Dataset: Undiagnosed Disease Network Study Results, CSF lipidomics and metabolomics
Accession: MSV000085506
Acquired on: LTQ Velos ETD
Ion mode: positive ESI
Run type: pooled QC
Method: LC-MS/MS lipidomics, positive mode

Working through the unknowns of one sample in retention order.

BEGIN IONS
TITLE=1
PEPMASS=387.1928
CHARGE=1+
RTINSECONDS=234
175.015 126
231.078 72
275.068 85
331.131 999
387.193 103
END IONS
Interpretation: Mass differences fit C4H8 to 331.131. Ranked ion formulas (unconfirmed): C19H32O6P+ (100% of fragment height); C24H28NaO3+ (100% of fragment height). If C19H32O6P+: assigned ions: 331.131 C15H24O6P+, 275.068 C11H16O6P+, 231.078 C10H16O4P+, 175.015 C6H8O4P+.

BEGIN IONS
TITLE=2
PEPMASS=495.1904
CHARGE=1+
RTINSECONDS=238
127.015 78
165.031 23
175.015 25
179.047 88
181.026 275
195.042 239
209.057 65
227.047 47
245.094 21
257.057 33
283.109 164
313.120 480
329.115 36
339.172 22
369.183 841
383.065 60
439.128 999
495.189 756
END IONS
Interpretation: Mass differences fit C4H8 to 439.128. Ranked ion formulas (unconfirmed): C21H37O9P2+ (100% of fragment height). Top candidate: [M+H]+ of C21H36O9P2. If C21H37O9P2+: assigned ions: 439.128 C17H29O9P2+, 383.065 C13H21O9P2+, 369.183 C19H30O5P+, 313.120 C15H22O5P+, 283.109 C14H20O4P+, 227.047 C10H12O4P+, 209.057 C7H14O5P+, 195.042 C6H12O5P+, 181.026 C5H10O5P+, 179.047 C6H12O4P+, 127.015 C2H8O4P+.

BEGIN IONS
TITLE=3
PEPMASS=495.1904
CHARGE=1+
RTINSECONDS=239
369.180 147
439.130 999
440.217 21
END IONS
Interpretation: Ranked ion formulas (unconfirmed): C30H27N2O5+ (76% of fragment height); C22H31N4O7S+ (81% of fragment height).
